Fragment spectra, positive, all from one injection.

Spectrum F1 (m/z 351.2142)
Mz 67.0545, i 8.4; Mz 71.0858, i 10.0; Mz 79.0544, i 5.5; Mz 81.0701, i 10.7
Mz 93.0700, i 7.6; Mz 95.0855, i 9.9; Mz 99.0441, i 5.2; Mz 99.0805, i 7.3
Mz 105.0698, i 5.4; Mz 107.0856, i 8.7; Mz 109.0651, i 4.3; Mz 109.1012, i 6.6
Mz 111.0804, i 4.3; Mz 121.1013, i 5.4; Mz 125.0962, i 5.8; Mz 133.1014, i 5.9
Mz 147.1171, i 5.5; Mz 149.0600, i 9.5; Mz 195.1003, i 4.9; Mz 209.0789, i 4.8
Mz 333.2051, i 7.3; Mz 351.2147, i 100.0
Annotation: Best ion formula, uncertain: C18H32NaO5+. It comes off at 3.4 min.
Fragment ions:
- 351.2147 C18H32NaO5+ precursor
- 333.2051 C18H30NaO4+ (loss of H2O)
- 209.0789 C9H14NaO4+
- 195.1003 C9H16NaO3+
- 149.0600 C9H9O2+
- 147.1171 C11H15+
- 133.1014 C10H13+
- 125.0962 C8H13O+
- 121.1013 C9H13+
- 111.0804 C7H11O+
- 109.1012 C8H13+
- 109.0651 C7H9O+
- 107.0856 C8H11+
- 105.0698 C8H9+
- 99.0805 C6H11O+
- 99.0441 C5H7O2+
- 95.0855 C7H11+
- 93.0700 C7H9+
- 81.0701 C6H9+
- 79.0544 C6H7+
- 71.0858 C5H11+
- 67.0545 C5H7+

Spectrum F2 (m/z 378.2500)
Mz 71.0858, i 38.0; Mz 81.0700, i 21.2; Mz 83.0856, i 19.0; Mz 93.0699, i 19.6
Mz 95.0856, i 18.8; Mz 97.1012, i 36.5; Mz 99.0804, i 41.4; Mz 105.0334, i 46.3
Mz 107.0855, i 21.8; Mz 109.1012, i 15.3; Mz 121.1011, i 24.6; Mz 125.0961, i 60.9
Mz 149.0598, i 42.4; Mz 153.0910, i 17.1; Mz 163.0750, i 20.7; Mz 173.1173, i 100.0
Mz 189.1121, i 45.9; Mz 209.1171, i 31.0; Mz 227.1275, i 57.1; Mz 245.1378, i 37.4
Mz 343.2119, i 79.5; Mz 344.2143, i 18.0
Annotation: Best ion formula, uncertain: C18H36NO7+. It comes off at 3.5 min.
Fragment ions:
- 343.2119 C18H31O6+ (loss of H2O + NH3)
- 245.1378 C12H21O5+
- 189.1121 C9H17O4+
- 173.1173 C9H17O3+
- 163.0750 C10H11O2+
- 153.0910 C9H13O2+
- 149.0598 C9H9O2+
- 125.0961 C8H13O+
- 121.1011 C9H13+
- 109.1012 C8H13+
- 107.0855 C8H11+
- 105.0334 C7H5O+
- 99.0804 C6H11O+
- 97.1012 C7H13+
- 95.0856 C7H11+
- 93.0699 C7H9+
- 83.0856 C6H11+
- 81.0700 C6H9+
- 71.0858 C5H11+

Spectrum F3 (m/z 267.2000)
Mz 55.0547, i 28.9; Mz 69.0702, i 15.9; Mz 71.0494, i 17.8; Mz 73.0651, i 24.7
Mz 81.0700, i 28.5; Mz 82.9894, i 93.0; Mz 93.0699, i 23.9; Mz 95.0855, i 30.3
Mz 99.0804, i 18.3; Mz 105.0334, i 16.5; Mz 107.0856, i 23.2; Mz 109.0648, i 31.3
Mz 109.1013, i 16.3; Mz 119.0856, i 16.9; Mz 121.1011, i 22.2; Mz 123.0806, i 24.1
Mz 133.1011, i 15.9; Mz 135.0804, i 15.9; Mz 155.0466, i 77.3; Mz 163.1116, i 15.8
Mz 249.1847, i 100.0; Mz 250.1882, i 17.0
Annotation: By mass alone: 55.0547 C4H7+. It comes off at 3.5 min.

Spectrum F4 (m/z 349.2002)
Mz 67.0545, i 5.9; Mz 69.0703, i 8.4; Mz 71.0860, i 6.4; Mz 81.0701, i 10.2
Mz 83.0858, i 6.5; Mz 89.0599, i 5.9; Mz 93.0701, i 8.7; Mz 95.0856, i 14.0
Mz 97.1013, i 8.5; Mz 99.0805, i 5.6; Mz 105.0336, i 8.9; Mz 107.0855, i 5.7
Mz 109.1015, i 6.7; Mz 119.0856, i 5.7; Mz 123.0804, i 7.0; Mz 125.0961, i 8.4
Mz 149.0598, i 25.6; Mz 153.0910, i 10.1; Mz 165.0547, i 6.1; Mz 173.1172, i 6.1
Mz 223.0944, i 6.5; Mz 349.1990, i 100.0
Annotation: Best ion formula, uncertain: C20H29O5+. This scan alone may not settle the call. It comes off at 3.4 min.
Fragment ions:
- 349.1990 C20H29O5+ precursor
- 173.1172 C9H17O3+
- 165.0547 C9H9O3+
- 153.0910 C9H13O2+
- 149.0598 C9H9O2+
- 125.0961 C8H13O+
- 123.0804 C8H11O+
- 119.0856 C9H11+
- 109.1015 C8H13+
- 107.0855 C8H11+
- 105.0336 C7H5O+
- 99.0805 C6H11O+
- 97.1013 C7H13+
- 95.0856 C7H11+
- 93.0701 C7H9+
- 83.0858 C6H11+
- 81.0701 C6H9+
- 71.0860 C5H11+
- 69.0703 C5H9+
- 67.0545 C5H7+

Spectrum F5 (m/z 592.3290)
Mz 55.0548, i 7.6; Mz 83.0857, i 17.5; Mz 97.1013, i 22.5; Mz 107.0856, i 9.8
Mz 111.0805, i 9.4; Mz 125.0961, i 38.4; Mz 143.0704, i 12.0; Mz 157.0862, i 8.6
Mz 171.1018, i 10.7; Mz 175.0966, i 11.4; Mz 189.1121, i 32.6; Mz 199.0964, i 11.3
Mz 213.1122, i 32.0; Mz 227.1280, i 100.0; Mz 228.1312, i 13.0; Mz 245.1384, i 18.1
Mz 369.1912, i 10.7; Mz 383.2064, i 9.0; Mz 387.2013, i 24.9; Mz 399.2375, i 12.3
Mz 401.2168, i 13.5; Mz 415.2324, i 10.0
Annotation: Best ion formula, uncertain: C28H50NO12+. It comes off at 3.4 min.
Fragment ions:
- 415.2324 C21H35O8+
- 401.2168 C20H33O8+
- 399.2375 C21H35O7+
- 387.2013 C19H31O8+
- 383.2064 C20H31O7+
- 369.1912 C19H29O7+
- 245.1384 C12H21O5+
- 227.1280 C12H19O4+
- 213.1122 C11H17O4+
- 199.0964 C10H15O4+
- 189.1121 C9H17O4+
- 175.0966 C8H15O4+
- 171.1018 C9H15O3+
- 157.0862 C8H13O3+
- 143.0704 C7H11O3+
- 125.0961 C8H13O+
- 111.0805 C7H11O+
- 107.0856 C8H11+
- 97.1013 C7H13+
- 83.0857 C6H11+
- 55.0548 C4H7+

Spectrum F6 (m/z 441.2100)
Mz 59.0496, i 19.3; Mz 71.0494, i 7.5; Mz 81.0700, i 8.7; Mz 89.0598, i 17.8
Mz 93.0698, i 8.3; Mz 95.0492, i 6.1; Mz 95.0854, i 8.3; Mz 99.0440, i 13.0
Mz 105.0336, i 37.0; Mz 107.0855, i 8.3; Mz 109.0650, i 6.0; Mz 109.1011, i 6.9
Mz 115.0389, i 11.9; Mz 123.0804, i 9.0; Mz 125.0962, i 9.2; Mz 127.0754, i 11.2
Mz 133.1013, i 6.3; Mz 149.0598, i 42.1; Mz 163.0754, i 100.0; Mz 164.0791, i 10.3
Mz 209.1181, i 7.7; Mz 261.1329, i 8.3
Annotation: Best ion formula, uncertain: C22H33O9+. It comes off at 3.5 min.
Fragment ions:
- 261.1329 C12H21O6+
- 209.1181 C12H17O3+
- 163.0754 C10H11O2+
- 149.0598 C9H9O2+
- 133.1013 C10H13+
- 127.0754 C7H11O2+
- 125.0962 C8H13O+
- 123.0804 C8H11O+
- 115.0389 C5H7O3+
- 109.1011 C8H13+
- 109.0650 C7H9O+
- 107.0855 C8H11+
- 105.0336 C7H5O+
- 99.0440 C5H7O2+
- 95.0854 C7H11+
- 95.0492 C6H7O+
- 93.0698 C7H9+
- 89.0598 C4H9O2+
- 81.0700 C6H9+
- 71.0494 C4H7O+
- 59.0496 C3H7O+

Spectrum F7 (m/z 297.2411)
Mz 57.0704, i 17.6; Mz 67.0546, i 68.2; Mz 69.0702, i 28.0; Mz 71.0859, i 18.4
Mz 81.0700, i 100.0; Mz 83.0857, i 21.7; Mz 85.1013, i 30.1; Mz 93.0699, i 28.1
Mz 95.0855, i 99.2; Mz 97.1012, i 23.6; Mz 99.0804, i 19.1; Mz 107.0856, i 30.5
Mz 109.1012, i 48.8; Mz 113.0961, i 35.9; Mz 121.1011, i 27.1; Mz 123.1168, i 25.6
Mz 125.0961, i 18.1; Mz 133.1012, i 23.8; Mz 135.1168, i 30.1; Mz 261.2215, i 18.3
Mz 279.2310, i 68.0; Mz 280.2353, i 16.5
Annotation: Best ion formula, uncertain: C18H33O3+. This scan alone may not settle the call. It comes off at 3.4 min.
Fragment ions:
- 279.2310 C18H31O2+ (loss of H2O)
- 261.2215 C18H29O+ (loss of 2 H2O)
- 135.1168 C10H15+
- 133.1012 C10H13+
- 125.0961 C8H13O+
- 123.1168 C9H15+
- 121.1011 C9H13+
- 113.0961 C7H13O+
- 109.1012 C8H13+
- 107.0856 C8H11+
- 99.0804 C6H11O+
- 97.1012 C7H13+
- 95.0855 C7H11+
- 93.0699 C7H9+
- 85.1013 C6H13+
- 83.0857 C6H11+
- 81.0700 C6H9+
- 71.0859 C5H11+
- 69.0702 C5H9+
- 67.0546 C5H7+
- 57.0704 C4H9+

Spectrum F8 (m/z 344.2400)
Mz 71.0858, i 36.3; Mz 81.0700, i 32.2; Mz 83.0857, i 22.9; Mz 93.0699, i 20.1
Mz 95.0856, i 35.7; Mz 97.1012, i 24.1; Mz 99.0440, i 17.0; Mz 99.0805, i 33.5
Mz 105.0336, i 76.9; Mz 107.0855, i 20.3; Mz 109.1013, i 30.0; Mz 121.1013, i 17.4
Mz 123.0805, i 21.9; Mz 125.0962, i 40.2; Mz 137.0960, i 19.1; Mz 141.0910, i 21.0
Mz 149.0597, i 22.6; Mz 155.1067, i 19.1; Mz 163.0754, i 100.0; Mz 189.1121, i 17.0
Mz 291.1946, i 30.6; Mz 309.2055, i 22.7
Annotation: By mass alone: 121.1013 C9H13+, 109.1013 C8H13+, 107.0855 C8H11+, 97.1012 C7H13+, 95.0856 C7H11+, 93.0699 C7H9+, 83.0857 C6H11+, 81.0700 C6H9+, 71.0858 C5H11+. It comes off at 3.4 min.

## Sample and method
Source: Homo sapiens
Acquired on: Q Exactive
Sample metadata: time: day 0; method: C18 reverse phase, positive ESI, Q Exactive; extract: ethanol-water (9:1); material: arm skin swab
Tags: SEED, untargeted metabolomics, fecal
MassIVE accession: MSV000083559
